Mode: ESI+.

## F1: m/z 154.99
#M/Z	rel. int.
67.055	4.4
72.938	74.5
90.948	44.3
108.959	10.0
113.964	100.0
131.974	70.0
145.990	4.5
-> Likely inorganic or metal-containing ion. Confidence 0.80. Retention 4.0 min.

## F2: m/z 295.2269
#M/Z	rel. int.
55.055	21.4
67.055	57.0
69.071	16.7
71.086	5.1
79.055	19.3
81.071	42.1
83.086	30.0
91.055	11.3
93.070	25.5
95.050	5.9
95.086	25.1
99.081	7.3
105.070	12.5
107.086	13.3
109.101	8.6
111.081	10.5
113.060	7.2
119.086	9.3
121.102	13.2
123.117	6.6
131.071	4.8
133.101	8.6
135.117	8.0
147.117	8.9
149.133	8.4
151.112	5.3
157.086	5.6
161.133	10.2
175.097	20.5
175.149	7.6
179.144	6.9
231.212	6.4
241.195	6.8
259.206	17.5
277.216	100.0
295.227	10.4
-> Fragments with one fitting formula: 161.133 C12H17+, 157.086 C8H13O3+, 151.112 C10H15O+, 149.133 C11H17+, 147.117 C11H15+, 133.101 C10H13+, 123.117 C9H15+, 121.102 C9H13+, 119.086 C9H11+, 113.060 C6H9O2+, 111.081 C7H11O+, 109.101 C8H13+, 107.086 C8H11+, 105.070 C8H9+, 99.081 C6H11O+, 95.086 C7H11+, 93.070 C7H9+, 91.055 C7H7+. Retention 4.0 min.

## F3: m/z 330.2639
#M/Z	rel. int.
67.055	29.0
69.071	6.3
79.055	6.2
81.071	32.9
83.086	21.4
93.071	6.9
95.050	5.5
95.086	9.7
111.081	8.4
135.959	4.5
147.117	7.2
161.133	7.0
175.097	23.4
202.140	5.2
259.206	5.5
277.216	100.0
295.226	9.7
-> Fragments with one fitting formula: 111.081 C7H11O+, 95.086 C7H11+, 95.050 C6H7O+, 93.071 C7H9+. Retention 4.0 min.

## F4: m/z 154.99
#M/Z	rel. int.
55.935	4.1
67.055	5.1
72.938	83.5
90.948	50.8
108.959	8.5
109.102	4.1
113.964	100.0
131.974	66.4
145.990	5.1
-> Likely inorganic or metal-containing ion. Confidence 0.80. Retention 4.0 min.

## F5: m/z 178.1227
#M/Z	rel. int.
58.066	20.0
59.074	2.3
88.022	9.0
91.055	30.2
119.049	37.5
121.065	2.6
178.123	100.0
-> Fragments with one fitting formula: 121.065 C8H9O+, 91.055 C7H7+. Retention 4.0 min.

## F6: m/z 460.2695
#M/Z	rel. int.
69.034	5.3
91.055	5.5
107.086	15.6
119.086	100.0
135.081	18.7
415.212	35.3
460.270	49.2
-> Fragments with one fitting formula: 135.081 C9H11O+, 119.086 C9H11+, 107.086 C8H11+, 91.055 C7H7+. Retention 4.0 min.

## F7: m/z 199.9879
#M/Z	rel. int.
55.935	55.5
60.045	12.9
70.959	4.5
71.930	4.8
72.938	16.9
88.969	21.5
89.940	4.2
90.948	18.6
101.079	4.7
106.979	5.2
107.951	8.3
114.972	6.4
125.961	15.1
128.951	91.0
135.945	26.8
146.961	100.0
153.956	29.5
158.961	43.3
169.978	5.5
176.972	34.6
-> Likely inorganic or metal-containing ion. Confidence 0.80. Retention 4.1 min.

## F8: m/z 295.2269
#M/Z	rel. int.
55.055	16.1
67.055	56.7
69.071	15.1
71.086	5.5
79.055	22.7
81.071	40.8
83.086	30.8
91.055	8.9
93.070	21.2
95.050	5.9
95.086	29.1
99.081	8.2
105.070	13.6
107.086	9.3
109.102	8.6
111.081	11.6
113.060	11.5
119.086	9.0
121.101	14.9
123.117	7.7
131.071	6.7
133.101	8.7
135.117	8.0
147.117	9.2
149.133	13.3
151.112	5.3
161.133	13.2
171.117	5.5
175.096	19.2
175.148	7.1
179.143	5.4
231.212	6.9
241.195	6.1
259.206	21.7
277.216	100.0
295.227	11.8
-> Fragments with one fitting formula: 161.133 C12H17+, 151.112 C10H15O+, 149.133 C11H17+, 147.117 C11H15+, 135.117 C10H15+, 133.101 C10H13+, 131.071 C6H11O3+, 123.117 C9H15+, 121.101 C9H13+, 119.086 C9H11+, 113.060 C6H9O2+, 111.081 C7H11O+, 109.102 C8H13+, 107.086 C8H11+, 105.070 C8H9+, 99.081 C6H11O+, 95.086 C7H11+, 95.050 C6H7O+, 93.070 C7H9+, 91.055 C7H7+, 79.055 C6H7+. Retention 4.1 min.

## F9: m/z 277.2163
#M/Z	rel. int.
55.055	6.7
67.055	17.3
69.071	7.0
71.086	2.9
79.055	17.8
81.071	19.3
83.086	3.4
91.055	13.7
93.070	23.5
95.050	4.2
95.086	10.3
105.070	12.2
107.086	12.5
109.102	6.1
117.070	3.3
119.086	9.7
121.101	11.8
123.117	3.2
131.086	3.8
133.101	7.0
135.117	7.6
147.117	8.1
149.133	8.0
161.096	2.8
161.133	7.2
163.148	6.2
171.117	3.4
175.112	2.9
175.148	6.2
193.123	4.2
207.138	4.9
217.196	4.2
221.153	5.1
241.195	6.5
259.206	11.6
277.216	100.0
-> Fragments with one fitting formula: 161.133 C12H17+, 149.133 C11H17+, 147.117 C11H15+, 135.117 C10H15+, 133.101 C10H13+, 131.086 C10H11+, 123.117 C9H15+, 121.101 C9H13+, 119.086 C9H11+, 117.070 C9H9+, 109.102 C8H13+, 107.086 C8H11+, 105.070 C8H9+, 95.086 C7H11+, 95.050 C6H7O+, 93.070 C7H9+, 91.055 C7H7+, 83.086 C6H11+, 71.086 C5H11+. Retention 4.1 min.

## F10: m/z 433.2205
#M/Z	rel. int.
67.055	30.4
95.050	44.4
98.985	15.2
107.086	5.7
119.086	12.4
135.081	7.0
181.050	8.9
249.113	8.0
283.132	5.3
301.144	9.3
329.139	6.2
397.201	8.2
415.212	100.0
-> Fragments with one fitting formula: 135.081 C9H11O+, 119.086 C9H11+, 107.086 C8H11+, 95.050 C6H7O+. Retention 4.1 min.

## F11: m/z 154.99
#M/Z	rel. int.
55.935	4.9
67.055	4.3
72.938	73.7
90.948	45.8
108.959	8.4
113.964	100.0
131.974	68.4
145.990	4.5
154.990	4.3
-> Likely inorganic or metal-containing ion. Confidence 0.80. Retention 4.1 min.

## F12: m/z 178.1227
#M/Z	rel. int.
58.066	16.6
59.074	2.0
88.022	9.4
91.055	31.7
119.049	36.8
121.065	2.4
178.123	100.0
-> Fragments with one fitting formula: 121.065 C8H9O+, 91.055 C7H7+. Retention 4.1 min.

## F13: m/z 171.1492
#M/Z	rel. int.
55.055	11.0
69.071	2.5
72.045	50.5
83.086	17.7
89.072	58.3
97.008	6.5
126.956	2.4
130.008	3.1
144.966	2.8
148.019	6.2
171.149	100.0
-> Fragments with one fitting formula: 89.072 C3H9N2O+, 83.086 C6H11+. Retention 4.1 min.

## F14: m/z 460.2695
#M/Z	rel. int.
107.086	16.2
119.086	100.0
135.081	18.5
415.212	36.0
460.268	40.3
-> Fragments with one fitting formula: 135.081 C9H11O+, 119.086 C9H11+, 107.086 C8H11+. Retention 4.1 min.

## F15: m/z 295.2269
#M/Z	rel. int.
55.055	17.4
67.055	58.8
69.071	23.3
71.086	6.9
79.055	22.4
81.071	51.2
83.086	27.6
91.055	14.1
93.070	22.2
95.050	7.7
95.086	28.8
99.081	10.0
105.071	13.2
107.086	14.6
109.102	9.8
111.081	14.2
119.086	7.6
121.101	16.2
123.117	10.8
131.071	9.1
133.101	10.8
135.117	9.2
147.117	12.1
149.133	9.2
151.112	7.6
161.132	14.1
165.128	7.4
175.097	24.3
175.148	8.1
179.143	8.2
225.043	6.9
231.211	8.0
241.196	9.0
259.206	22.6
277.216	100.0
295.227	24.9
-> Fragments with one fitting formula: 165.128 C11H17O+, 161.132 C12H17+, 151.112 C10H15O+, 147.117 C11H15+, 133.101 C10H13+, 131.071 C6H11O3+, 123.117 C9H15+, 121.101 C9H13+, 119.086 C9H11+, 111.081 C7H11O+, 109.102 C8H13+, 107.086 C8H11+, 105.071 C8H9+, 99.081 C6H11O+, 95.086 C7H11+, 95.050 C6H7O+, 93.070 C7H9+, 91.055 C7H7+, 83.086 C6H11+. Retention 4.1 min.

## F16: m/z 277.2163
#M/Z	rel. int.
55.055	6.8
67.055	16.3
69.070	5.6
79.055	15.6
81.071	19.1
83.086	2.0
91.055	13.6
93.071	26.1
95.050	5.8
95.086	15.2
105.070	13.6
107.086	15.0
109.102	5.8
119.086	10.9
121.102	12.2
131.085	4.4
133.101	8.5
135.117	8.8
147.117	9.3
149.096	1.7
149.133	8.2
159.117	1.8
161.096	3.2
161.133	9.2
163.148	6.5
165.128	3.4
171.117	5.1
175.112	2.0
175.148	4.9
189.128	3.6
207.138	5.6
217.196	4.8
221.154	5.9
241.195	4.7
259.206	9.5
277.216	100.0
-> Fragments with one fitting formula: 165.128 C11H17O+, 163.148 C12H19+, 161.133 C12H17+, 159.117 C12H15+, 149.133 C11H17+, 149.096 C10H13O+, 147.117 C11H15+, 135.117 C10H15+, 133.101 C10H13+, 131.085 C10H11+, 121.102 C9H13+, 119.086 C9H11+, 109.102 C8H13+, 107.086 C8H11+, 105.070 C8H9+, 95.086 C7H11+, 93.071 C7H9+, 91.055 C7H7+, 83.086 C6H11+, 69.070 C5H9+. Retention 4.1 min.

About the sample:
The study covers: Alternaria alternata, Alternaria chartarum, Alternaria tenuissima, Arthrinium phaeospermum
Acquired on: Q Exactive Plus
Study design: Untargeted metabolomics of environmental fungal strains isolated from the region, grown in culture. Culture medium blanks are included alongside the strains for comparison.
Preparation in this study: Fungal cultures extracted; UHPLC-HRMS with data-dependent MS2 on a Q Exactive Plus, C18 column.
Method: UHPLC-HRMS ddMS2 C18 Q Exactive Plus
Project: environmental fungi dataset 01
